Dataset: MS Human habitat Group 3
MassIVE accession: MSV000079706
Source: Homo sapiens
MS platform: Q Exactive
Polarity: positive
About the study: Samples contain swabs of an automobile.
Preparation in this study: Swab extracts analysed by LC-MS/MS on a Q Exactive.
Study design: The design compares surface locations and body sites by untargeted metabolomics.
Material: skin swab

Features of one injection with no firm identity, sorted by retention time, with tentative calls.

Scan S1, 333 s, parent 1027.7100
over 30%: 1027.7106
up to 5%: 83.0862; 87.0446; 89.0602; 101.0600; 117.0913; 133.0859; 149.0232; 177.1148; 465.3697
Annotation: Tentatively CC(O)COC(C)COC(C)COC(C)COC(C)COC(C)COC(C)COC(C)COC(C)COC(C)COC(C)COC(C)COC(C)COC(C)COC(C)COC(C)COC(C)CO (C51H104O18, [M+Na]+). This ion alone may not settle the call.
Peaks: 1027.7106 = precursor | 149.0232 = C8H5O3+ | 117.0913 = C6H13O2+ | 101.0600 = C5H9O2+ | 89.0602 = C4H9O2+ | 87.0446 = C4H7O2+ | 83.0862 = C6H11+

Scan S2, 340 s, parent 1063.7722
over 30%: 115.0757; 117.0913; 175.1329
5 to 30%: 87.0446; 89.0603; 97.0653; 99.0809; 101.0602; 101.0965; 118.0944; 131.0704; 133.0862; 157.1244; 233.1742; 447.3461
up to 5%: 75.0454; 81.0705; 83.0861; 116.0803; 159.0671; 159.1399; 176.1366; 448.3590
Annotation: Tentatively CC(O)COC(C)COC(C)COC(C)COC(C)COC(C)COC(C)COC(C)COC(C)COC(C)COC(C)COC(C)COC(C)COC(C)COC(C)COC(C)COC(C)COC(C)CO (C54H110O19, [M+H]+). Class: Organooxygen compounds.
Structure candidates for C54H110O19 [M+H]+, most likely first: CC(O)COC(C)COC(C)COC(C)COC(C)COC(C)COC(C)COC(C)COC(C)COC(C)COC(C)COC(C)COC(C)COC(C)COC(C)COC(C)COC(C)COC(C)CO 0.52 | not listed 0.48
Peaks: 447.3461 = C28H47O4+ | 175.1329 = C9H19O3+ | 131.0704 = C6H11O3+ | 117.0913 = C6H13O2+ | 115.0757 = C6H11O2+ | 101.0965 = C6H13O+ | 101.0602 = C5H9O2+ | 99.0809 = C6H11O+ | 97.0653 = C6H9O+ | 89.0603 = C4H9O2+ | 87.0446 = C4H7O2+ | 81.0705 = C6H9+

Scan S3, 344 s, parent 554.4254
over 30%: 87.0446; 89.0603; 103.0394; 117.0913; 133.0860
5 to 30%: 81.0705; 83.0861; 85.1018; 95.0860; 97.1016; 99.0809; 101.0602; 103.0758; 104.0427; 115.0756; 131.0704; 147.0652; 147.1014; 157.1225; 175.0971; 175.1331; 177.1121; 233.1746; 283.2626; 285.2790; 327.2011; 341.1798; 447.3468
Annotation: C28H60NO9+; most likely C28H56O9 as [M+NH4]+. No structure assigned.
Structure candidates for C28H56O9 [M+NH4]+, most likely first: CCCCCCCCCCCCCCOCCOCCOCCOCCOCCOCCOCC(=O)O 0.36 | CCCCCCCCCCCCC(C)OCCOCCOCCOCCOCCOCCOCC(=O)O 0.10 | not listed 0.54
Peaks: 327.2011 = C14H31O8+ | 285.2790 = C18H37O2+ | 233.1746 = C12H25O4+ | 175.1331 = C9H19O3+ | 175.0971 = C8H15O4+ | 157.1225 = C9H17O2+ | 147.1014 = C7H15O3+ | 147.0652 = C6H11O4+ | 131.0704 = C6H11O3+ | 117.0913 = C6H13O2+ | 115.0756 = C6H11O2+ | 103.0758 = C5H11O2+ | 103.0394 = C4H7O3+ | 101.0602 = C5H9O2+ | 99.0809 = C6H11O+ | 97.1016 = C7H13+ | 95.0860 = C7H11+ | 89.0603 = C4H9O2+ | 87.0446 = C4H7O2+ | 85.1018 = C6H13+ | 83.0861 = C6H11+ | 81.0705 = C6H9+

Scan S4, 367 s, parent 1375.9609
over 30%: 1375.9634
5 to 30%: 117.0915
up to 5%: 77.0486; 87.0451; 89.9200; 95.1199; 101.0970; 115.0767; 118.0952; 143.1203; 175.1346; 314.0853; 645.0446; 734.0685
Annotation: Tentatively CC(O)COC(C)COC(C)COC(C)COC(C)COC(C)COC(C)COC(C)COC(C)COC(C)COC(C)COC(C)COC(C)COC(C)COC(C)COC(C)COC(C)COC(C)COC(C)COC(C)COC(C)COC(C)COC(C)CO (C69H140O24, [M+Na]+). This ion alone may not settle the call.
Peaks: 1375.9634 = precursor | 117.0915 = C6H13O2+ | 101.0970 = C6H13O+ | 87.0451 = C4H7O2+

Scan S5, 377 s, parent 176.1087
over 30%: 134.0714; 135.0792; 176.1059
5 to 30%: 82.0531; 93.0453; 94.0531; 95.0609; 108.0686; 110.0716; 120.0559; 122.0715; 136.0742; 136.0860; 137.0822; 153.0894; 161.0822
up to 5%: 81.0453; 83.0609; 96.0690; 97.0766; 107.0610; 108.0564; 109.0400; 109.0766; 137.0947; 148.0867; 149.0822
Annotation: No confident match or formula.

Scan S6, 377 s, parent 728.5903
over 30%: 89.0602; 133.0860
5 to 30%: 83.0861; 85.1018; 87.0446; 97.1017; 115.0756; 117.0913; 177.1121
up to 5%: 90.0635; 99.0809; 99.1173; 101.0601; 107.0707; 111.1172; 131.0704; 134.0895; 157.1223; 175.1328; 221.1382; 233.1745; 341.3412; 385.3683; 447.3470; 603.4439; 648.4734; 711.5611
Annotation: [M+NH4]+ of C38H78O11; a weak lead is CCCCCCCCCCCCCCCCCCOCCOCCOCCOCCOCCOCCOCCOCCOCCOCCO or something close to it. Class: Organooxygen compounds.
Structure candidates for C38H78O11 [M+NH4]+, most likely first: CCCCCCCCCCCCCCCCCCOCCOCCOCCOCCOCCOCCOCCOCCOCCOCCO 0.52 | not listed 0.48
Peaks: 341.3412 = C22H45O2+ | 175.1328 = C9H19O3+ | 117.0913 = C6H13O2+ | 115.0756 = C6H11O2+ | 111.1172 = C8H15+ | 97.1017 = C7H13+ | 87.0446 = C4H7O2+ | 85.1018 = C6H13+ | 83.0861 = C6H11+

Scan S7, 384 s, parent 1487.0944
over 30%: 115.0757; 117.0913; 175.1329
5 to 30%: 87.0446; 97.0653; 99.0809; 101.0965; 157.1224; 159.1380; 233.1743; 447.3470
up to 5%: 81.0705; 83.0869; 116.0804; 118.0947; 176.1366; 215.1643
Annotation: C75H156NO26+; most likely C75H152O26 as [M+NH4]+. No structure assigned.
Structure candidates for C75H152O26 [M+NH4]+, most likely first: CC(O)COC(C)COC(C)COC(C)COC(C)COC(C)COC(C)COC(C)COC(C)COC(C)COC(C)COC(C)COC(C)COC(C)COC(C)COC(C)COC(C)COC(C)COC(C)COC(C)COC(C)COC(C)COC(C)COC(C)COC(C)CO 0.49 | not listed 0.51
Peaks: 447.3470 = C28H47O4+ | 233.1743 = C12H25O4+ | 175.1329 = C9H19O3+ | 159.1380 = C9H19O2+ | 157.1224 = C9H17O2+ | 117.0913 = C6H13O2+ | 115.0757 = C6H11O2+ | 101.0965 = C6H13O+ | 99.0809 = C6H11O+ | 97.0653 = C6H9O+ | 87.0446 = C4H7O2+ | 81.0705 = C6H9+

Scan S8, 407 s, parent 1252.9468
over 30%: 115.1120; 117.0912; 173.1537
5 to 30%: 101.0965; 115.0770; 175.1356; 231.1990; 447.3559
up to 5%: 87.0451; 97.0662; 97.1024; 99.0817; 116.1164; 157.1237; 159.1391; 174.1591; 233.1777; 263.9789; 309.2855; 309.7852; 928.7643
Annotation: By mass alone: 117.0912 C6H13O2+, 115.1120 C7H15O+, 101.0965 C6H13O+.

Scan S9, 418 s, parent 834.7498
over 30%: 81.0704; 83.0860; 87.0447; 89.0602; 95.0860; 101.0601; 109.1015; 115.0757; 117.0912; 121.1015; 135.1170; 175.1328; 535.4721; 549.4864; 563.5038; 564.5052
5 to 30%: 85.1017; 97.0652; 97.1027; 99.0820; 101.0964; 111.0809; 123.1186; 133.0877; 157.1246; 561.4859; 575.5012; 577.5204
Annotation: By mass alone: 135.1170 C10H15+, 121.1015 C9H13+, 117.0912 C6H13O2+, 115.0757 C6H11O2+, 111.0809 C7H11O+, 109.1015 C8H13+, 101.0964 C6H13O+, 101.0601 C5H9O2+, 97.0652 C6H9O+, 95.0860 C7H11+, 89.0602 C4H9O2+, 87.0447 C4H7O2+, 85.1017 C6H13+, 83.0860 C6H11+, 81.0704 C6H9+.

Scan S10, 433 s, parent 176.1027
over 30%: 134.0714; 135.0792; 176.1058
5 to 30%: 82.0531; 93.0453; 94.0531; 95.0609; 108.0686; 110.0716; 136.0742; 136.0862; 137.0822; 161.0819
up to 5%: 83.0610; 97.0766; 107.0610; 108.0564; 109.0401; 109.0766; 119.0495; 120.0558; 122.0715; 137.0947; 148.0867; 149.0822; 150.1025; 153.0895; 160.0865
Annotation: By mass alone: 110.0716 C5H8N3+.

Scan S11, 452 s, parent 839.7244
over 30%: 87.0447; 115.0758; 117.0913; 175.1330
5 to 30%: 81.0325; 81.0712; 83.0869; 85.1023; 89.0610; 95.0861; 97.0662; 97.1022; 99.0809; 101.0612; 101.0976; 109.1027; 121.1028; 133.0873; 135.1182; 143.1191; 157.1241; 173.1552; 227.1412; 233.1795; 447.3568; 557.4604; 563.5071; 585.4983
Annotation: By mass alone: 117.0913 C6H13O2+, 115.0758 C6H11O2+, 99.0809 C6H11O+, 95.0861 C7H11+, 87.0447 C4H7O2+.

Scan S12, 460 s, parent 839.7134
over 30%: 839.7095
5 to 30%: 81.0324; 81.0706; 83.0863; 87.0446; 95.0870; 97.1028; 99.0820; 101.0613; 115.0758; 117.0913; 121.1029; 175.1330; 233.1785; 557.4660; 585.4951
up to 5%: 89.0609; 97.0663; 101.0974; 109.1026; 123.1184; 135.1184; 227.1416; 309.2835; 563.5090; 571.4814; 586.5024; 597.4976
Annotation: Best ion formula, uncertain: C52H96NaO6+. This ion alone may not settle the call.

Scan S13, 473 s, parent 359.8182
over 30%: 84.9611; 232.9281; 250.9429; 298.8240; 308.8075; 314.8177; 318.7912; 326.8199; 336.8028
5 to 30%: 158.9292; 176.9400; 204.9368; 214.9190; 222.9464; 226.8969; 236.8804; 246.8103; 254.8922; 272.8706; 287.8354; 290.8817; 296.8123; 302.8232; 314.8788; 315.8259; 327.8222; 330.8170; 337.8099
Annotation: Reads as inorganic or metal-containing ion.

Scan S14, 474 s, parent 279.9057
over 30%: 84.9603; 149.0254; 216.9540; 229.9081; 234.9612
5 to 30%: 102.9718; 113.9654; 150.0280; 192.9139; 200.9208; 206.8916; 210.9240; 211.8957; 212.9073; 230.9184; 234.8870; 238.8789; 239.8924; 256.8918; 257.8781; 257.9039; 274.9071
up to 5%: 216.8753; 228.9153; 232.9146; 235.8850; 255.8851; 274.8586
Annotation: Reads as inorganic or metal-containing ion.
